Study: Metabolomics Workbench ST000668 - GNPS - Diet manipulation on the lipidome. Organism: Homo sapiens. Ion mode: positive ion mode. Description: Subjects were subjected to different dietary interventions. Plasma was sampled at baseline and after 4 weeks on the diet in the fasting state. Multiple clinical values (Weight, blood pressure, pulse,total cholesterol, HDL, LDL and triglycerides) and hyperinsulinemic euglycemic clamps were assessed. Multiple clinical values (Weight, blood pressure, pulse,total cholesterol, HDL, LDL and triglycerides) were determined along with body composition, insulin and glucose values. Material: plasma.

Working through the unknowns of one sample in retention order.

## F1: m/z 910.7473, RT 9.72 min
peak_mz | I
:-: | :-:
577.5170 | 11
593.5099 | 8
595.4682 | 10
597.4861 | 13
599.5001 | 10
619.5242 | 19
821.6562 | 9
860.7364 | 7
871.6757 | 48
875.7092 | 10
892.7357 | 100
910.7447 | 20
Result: Tentative composition C57H100NO7+. This ion alone may not settle the call.
Annotated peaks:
910.7447: C57H100NO7+ precursor
892.7357: C57H98NO6+ loss of H2O
875.7092: C57H95O6+ loss of H2O + NH3
860.7364: C53H98NO7+ loss of C4H2
619.5242: C39H71O5+
599.5001: C39H67O4+
597.4861: C39H65O4+
595.4682: C39H63O4+
593.5099: C37H69O5+
577.5170: C37H69O4+

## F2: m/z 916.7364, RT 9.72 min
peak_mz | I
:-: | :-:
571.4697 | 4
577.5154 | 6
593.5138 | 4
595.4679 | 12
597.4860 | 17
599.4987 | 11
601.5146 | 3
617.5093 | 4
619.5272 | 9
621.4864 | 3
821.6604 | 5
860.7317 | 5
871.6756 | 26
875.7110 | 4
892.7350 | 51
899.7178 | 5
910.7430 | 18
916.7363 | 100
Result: Tentative composition C59H98NO6+. Class: Glycerolipids.
Annotated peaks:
916.7363: C59H98NO6+ precursor
875.7110: C57H95O6+ loss of C2H3N
871.6756: C57H91O6+ loss of C2H7N
821.6604: C53H89O6+ loss of C6H9N
621.4864: C41H65O4+
619.5272: C39H71O5+
617.5093: C39H69O5+
601.5146: C39H69O4+
599.4987: C39H67O4+
597.4860: C39H65O4+
595.4679: C39H63O4+
593.5138: C37H69O5+
577.5154: C37H69O4+
571.4697: C37H63O4+

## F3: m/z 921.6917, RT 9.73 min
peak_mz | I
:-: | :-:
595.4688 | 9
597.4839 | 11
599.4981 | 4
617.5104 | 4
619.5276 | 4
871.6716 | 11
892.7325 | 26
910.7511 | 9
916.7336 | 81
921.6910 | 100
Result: The ion is C59H94NaO6+. This ion alone may not settle the call.

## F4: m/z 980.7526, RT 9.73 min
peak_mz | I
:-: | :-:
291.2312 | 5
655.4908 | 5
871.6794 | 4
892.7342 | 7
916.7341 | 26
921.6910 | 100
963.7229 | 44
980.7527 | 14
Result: Tentative composition C58H103NNaO9+. This ion alone may not settle the call. Much of the strong signal is not assigned to this ion.

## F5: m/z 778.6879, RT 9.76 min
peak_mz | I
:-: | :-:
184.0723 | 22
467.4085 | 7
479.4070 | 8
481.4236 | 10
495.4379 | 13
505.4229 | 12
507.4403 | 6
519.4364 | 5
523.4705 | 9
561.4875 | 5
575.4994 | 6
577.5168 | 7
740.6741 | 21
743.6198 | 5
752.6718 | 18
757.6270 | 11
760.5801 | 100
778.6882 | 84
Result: Tentative composition C48H92NO6+.

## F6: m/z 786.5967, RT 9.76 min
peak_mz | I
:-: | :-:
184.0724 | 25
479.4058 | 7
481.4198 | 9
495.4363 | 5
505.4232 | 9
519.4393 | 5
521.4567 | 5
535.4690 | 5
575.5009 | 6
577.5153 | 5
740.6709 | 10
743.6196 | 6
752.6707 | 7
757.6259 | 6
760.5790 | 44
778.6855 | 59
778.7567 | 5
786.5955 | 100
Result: Tentative composition C44H85NO8P+. This scan alone may not settle the call.

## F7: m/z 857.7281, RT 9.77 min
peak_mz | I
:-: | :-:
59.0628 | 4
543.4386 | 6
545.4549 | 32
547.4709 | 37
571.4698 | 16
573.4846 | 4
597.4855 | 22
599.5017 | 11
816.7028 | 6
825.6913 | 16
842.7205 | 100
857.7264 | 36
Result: Tentative composition C53H97N2O6+. This ion alone may not settle the call.
Annotated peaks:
857.7264: C53H97N2O6+ precursor
816.7028: C51H94NO6+ loss of C2H3N
547.4709: C35H63O4+
545.4549: C35H61O4+

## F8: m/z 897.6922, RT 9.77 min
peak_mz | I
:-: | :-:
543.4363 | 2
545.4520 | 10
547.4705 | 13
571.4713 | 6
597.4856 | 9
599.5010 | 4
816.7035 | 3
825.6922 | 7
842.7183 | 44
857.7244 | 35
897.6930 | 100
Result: Ion C57H94NaO6+, likely [M+Na]+ of C57H94O6; structure open. Class: Glycerolipids. This scan alone may not settle the call.

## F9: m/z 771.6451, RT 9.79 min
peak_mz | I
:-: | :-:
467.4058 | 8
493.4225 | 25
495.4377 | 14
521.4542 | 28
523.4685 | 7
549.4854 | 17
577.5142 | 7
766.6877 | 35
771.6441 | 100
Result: The ion is C47H88NaO6+. Class: Glycerolipids. This ion alone may not settle the call.

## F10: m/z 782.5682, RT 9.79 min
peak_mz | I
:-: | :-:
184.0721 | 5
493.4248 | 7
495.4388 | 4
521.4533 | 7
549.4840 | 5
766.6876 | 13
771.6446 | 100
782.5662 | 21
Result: Tentative composition C42H82NNaO8P+. This ion alone may not settle the call. Much of the strong signal is not assigned to this ion.

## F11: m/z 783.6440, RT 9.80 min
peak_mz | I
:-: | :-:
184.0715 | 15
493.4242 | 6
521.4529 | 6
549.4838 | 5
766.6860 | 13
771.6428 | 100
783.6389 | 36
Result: Tentative composition C48H88NaO6+.
Annotated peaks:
783.6389: C48H88NaO6+ precursor
184.0715: C9H12O4+•

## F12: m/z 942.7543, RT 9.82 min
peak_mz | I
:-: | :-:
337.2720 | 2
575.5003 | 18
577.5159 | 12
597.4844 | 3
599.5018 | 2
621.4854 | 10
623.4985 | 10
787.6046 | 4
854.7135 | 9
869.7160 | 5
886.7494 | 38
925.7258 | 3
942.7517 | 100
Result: The ion is C61H100NO6+.
Annotated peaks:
942.7517: C61H100NO6+ precursor
925.7258: C61H97O6+ loss of NH3
787.6046: C51H81NO5+•
623.4985: C41H67O4+
621.4854: C41H65O4+
599.5018: C39H67O4+
597.4844: C39H65O4+
577.5159: C37H69O4+
575.5003: C37H67O4+
337.2720: C21H37O3+

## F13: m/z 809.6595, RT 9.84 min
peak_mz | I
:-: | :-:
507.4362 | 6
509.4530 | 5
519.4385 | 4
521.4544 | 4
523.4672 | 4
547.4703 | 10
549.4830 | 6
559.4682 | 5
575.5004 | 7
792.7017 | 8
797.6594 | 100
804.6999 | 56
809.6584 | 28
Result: Tentative composition C50H90NaO6+.

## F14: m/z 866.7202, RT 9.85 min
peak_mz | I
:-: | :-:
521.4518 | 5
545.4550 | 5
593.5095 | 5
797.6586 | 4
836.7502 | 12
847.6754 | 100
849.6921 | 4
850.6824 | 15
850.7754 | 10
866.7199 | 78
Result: Tentative composition C55H96NO6+. Much of the strong signal is not assigned to this ion.

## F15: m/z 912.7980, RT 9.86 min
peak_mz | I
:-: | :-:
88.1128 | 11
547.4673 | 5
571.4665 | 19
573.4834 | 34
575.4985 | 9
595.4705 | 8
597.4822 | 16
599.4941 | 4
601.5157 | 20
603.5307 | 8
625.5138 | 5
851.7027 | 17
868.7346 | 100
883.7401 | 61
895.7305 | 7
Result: Tentative composition C58H106NO6+.
Annotated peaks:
868.7346: C55H98NO6+ loss of C3H8
625.5138: C41H69O4+
603.5307: C39H71O4+
601.5157: C39H69O4+
597.4822: C39H65O4+
575.4985: C37H67O4+
573.4834: C37H65O4+
571.4665: C37H63O4+
547.4673: C35H63O4+
